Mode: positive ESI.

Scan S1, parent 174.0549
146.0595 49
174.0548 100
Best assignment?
[M+H]+ of C10H7NO2, probably 2-quinolinecarboxylic acid, O=C(O)c1ccc2ccccc2n1. Estimated probability 0.71. Retention 153 s.
Chance of each structure for C10H7NO2 [M+H]+: 2-quinolinecarboxylic acid, O=C(O)c1ccc2ccccc2n1, p=0.71; not listed, p=0.29
Peak assignments: 146.0595 = C9H8NO+ (loss of CO); 174.0548 = C10H8NO2+ precursor

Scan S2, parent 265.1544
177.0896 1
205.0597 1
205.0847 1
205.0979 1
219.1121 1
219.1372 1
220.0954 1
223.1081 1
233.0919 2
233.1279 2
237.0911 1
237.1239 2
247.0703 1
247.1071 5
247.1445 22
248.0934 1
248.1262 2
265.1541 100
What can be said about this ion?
Composition C14H21N2O3+; not identified further. Retention 158 s.

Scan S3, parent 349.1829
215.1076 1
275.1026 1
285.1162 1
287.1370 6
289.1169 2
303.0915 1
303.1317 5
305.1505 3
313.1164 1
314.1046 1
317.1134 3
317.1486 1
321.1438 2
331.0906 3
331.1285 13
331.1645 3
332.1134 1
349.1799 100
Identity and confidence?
Ion formula probably C14H30NaO8+. This ion alone may not settle the call. Retention 160 s.

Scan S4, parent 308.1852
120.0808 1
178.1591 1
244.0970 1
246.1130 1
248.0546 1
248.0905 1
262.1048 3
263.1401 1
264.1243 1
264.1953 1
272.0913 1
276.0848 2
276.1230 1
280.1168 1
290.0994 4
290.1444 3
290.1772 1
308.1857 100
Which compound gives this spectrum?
Likely metal adduct ion. A better scan would help confirm this. Estimated probability 0.78. Retention 169 s.

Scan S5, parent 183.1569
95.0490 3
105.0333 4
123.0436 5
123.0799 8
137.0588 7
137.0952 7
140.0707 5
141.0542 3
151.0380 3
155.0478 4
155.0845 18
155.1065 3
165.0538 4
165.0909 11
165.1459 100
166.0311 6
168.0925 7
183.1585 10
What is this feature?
Neutral losses: H2O to 165.1459. No formula scored well. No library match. Retention 184 s.

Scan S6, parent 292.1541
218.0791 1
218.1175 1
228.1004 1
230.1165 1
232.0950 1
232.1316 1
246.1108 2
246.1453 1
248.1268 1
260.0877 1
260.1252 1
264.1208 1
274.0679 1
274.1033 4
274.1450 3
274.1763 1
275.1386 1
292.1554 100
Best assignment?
Neutral losses: C2H4 to 264.1208, C2H6O to 246.1108, C2H4O2 to 232.1316. No formula scored well. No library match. Retention 187 s.

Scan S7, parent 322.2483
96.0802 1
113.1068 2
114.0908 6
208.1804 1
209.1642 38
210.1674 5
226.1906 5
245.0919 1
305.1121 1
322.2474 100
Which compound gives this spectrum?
Ion formula probably C18H32N3O2+. Estimated probability 0.83. Retention 202 s.
Peak assignments: 113.1068 = C6H13N2+; 114.0908 = C6H12NO+; 209.1642 = C12H21N2O+; 226.1906 = C12H24N3O+ (loss of C6H8O); 322.2474 = C18H32N3O2+ precursor

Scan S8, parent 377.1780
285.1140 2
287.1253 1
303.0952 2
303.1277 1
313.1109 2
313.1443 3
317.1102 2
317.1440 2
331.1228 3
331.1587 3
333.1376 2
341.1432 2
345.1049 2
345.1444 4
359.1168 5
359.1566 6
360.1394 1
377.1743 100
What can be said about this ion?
Likely metal adduct ion. Estimated probability 0.63. Retention 222 s.

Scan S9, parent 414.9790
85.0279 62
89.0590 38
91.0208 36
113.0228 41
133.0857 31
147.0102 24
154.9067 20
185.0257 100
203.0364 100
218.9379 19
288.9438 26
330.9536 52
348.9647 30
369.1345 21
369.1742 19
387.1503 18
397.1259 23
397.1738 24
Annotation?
By mass alone: 133.0857 C6H13O3+, 113.0228 C5H5O3+, 89.0590 C4H9O2+, 85.0279 C4H5O2+. No formula scored well. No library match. Retention 229 s.

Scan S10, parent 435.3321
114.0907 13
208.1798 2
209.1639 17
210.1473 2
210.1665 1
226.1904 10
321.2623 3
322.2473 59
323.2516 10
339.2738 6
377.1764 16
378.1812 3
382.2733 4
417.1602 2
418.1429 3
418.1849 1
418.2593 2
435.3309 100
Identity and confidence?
Ion formula probably C24H43N4O3+. Estimated probability 0.57. Retention 237 s.
Peak assignments: 114.0907 = C6H12NO+; 209.1639 = C12H21N2O+; 210.1473 = C12H20NO2+; 226.1904 = C12H24N3O+; 321.2623 = C18H33N4O+; 322.2473 = C18H32N3O2+; 339.2738 = C18H35N4O2+ (loss of C6H8O); 435.3309 = C24H43N4O3+ precursor

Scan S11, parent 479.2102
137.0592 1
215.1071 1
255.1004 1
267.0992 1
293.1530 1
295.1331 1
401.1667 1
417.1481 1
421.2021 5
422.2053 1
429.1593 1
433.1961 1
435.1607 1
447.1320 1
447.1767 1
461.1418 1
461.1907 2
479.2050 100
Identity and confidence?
Ion formula probably C19H36NaO12+. This ion alone may not settle the call. Retention 252 s.

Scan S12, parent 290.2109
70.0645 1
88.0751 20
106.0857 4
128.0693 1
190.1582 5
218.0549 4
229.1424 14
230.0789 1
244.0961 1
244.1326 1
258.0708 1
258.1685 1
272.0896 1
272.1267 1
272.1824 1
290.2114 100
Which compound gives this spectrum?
Ion formula probably C18H28NO2+. Estimated probability 0.53. Retention 263 s.
Peak assignments: 88.0751 = C4H10NO+; 106.0857 = C4H12NO2+; 190.1582 = C13H20N+; 290.2114 = C18H28NO2+ precursor

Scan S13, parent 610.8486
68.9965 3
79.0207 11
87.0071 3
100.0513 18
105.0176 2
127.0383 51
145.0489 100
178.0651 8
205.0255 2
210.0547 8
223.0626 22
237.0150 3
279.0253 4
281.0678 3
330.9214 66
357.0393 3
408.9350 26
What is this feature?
By mass alone: 145.0489 C6H9O4+, 127.0383 C6H7O3+. No formula scored well. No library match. Retention 267 s.

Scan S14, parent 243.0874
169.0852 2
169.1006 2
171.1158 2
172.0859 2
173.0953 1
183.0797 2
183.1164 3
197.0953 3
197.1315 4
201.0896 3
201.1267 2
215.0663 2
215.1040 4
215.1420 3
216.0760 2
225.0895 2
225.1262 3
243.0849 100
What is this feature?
Neutral losses: HCN to 216.0760. By mass alone: 172.0859 C10H10N3+, 169.1006 C13H13+, 169.0852 C9H13O3+. No formula scored well. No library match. Retention 274 s.

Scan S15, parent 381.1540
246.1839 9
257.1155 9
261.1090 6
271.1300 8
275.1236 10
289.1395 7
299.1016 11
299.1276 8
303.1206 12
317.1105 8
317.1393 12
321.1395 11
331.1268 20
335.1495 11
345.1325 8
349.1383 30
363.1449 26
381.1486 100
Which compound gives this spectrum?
Neutral losses: 2 H2O to 345.1325. No formula scored well. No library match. Retention 275 s.

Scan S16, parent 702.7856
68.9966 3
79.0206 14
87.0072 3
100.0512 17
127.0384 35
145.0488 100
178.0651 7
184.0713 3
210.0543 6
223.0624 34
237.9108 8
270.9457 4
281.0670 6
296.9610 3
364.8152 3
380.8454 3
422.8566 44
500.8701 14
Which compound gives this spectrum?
By mass alone: 145.0488 C6H9O4+, 127.0384 C6H7O3+. No formula scored well. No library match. Retention 276 s.

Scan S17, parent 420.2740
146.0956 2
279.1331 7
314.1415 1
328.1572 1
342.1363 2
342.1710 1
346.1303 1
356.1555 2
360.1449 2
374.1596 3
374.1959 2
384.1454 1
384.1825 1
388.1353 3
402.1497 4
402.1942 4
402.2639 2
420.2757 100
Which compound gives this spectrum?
By mass alone: 146.0956 C10H12N+. No formula scored well. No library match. Retention 282 s.

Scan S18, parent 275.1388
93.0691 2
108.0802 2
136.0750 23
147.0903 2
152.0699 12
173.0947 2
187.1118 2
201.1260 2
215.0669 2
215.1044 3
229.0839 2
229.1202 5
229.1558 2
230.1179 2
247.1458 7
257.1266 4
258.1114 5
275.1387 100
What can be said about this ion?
Ion formula probably C15H19N2O3+. Estimated probability 0.63. Retention 283 s.
Peak assignments: 93.0691 = C7H9+; 108.0802 = C7H10N+; 136.0750 = C8H10NO+; 147.0903 = C9H11N2+; 152.0699 = C8H10NO2+; 173.0947 = C12H13O+; 187.1118 = C13H15O+ (loss of C2H4N2O2); 201.1260 = C14H17O+ (loss of CH2N2O2); 229.0839 = C14H13O3+ (loss of CH6N2); 257.1266 = C15H17N2O2+ (loss of H2O); 258.1114 = C15H16NO3+ (loss of NH3); 275.1387 = C15H19N2O3+ precursor

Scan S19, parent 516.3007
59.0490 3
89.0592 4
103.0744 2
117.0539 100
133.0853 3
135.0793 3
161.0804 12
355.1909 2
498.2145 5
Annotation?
Ion C22H46NO12+, likely [M+NH4]+ of C22H42O12; structure open. Estimated probability 0.87. Retention 295 s.
Chance of each structure for C22H42O12 [M+NH4]+: CCOC(=O)CCOCCOCCOCCOCCOCCOCCOCCOCC(=O)OC, p=0.46; not listed, p=0.54
Peak assignments: 117.0539 = C5H9O3+; 161.0804 = C7H13O4+

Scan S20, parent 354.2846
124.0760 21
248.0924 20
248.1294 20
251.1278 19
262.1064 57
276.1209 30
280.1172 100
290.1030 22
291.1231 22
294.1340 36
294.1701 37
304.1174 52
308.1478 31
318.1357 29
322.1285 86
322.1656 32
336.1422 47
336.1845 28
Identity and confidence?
No formula scored well. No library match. Retention 303 s.

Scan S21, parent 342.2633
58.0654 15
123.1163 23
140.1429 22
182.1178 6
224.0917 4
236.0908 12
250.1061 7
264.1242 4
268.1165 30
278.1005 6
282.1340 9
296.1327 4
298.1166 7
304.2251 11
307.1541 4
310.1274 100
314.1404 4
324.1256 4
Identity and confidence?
By mass alone: 140.1429 C9H18N+, 123.1163 C9H15+. No formula scored well. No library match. Retention 306 s.

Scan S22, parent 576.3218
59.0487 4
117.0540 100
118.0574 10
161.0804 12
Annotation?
[M+NH4]+ of C24H46O14; best candidate, uncertain: COC(=O)COCCOCCOCCOCCOCCOCCOCCOCCOCCOCC(=O)OC. Estimated probability 0.55. Retention 312 s.
Chance of each structure for C24H46O14 [M+NH4]+: COC(=O)COCCOCCOCCOCCOCCOCCOCCOCCOCCOCC(=O)OC, p=0.55; O=C(O)CCOCCOCCOCCOCCOCCOCCOCCOCCOCCOCCC(=O)O, p=0.08; not listed, p=0.37
Peak assignments: 117.0540 = C5H9O3+; 161.0804 = C7H13O4+

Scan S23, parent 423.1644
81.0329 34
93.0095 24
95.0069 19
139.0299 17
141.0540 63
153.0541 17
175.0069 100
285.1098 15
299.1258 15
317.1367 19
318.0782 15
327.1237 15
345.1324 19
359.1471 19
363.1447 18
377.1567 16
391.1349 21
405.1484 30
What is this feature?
Neutral losses: CH2O2 to 377.1567, CH2O2 + H2O to 359.1471. By mass alone: 153.0541 C8H9O3+, 141.0540 C7H9O3+, 81.0329 C5H5O+. No formula scored well. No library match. Retention 318 s.

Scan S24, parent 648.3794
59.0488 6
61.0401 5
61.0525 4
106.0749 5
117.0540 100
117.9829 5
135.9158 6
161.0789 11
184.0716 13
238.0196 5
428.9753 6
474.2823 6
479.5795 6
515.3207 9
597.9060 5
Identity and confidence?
Ion C28H58NO15+, likely [M+NH4]+ of C28H54O15; structure open. A better scan would help confirm this. Estimated probability 0.92. Retention 321 s.
Chance of each structure for C28H54O15 [M+NH4]+: CCOC(=O)CCOCCOCCOCCOCCOCCOCCOCCOCCOCCOCCOCC(=O)OC, p=0.10; COC(=O)CCOCCOCCOCCOCCOCCOCCOCCOCCOCCOCCOCCC(=O)OC, p=0.06; COC(=O)COCCOCCOCCOCCOCCOCCOCCOCCOCCOCCOCCOCC1CO1 (in silico), p=0.05; CCOC(=O)CCOCCOCCOCCOCCOCCOCCOCCOCCOCCOCCOCCC(=O)O, p=0.04; not listed, p=0.75
Peak assignments: 59.0488 = C3H7O+; 117.0540 = C5H9O3+; 184.0716 = C9H12O4+•

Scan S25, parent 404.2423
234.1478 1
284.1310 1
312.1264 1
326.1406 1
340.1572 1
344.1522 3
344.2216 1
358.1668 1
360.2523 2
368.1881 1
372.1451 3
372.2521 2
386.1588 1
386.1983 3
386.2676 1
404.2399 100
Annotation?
Composition C23H34NO5+; not identified further. A better scan would help confirm this. Retention 332 s.

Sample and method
Source given for the study: environmental samples
Instrument: LTQ Orbitrap Elite
Sample metadata: site: Imperial Beach; material: seawater or river water; setting: pier ocean water; latitude and longitude as deposited: 32.58 N, 117.14 W; method: LC-MS/MS positive mode, LTQ Orbitrap Elite; extract: PPL solid-phase extraction
Data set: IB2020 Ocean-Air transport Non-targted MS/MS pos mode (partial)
Tags: Non-targted MS/MS, DOM, Aerosols, Anthropogenic pollution
MassIVE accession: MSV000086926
